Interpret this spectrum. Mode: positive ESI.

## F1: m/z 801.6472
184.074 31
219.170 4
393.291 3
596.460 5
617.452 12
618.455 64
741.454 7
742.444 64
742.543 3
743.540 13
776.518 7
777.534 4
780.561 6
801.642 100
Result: Ion formula probably C45H90N2O7P+. A better scan would help confirm this. RT = 5.4 min

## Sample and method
Sample origin: Homo sapiens
Sample: treatment: rest; method: reversed-phase LC-MS, positive mode, QTOF; clinical group: scleroderma, low risk of PAH; material: plasma
Title: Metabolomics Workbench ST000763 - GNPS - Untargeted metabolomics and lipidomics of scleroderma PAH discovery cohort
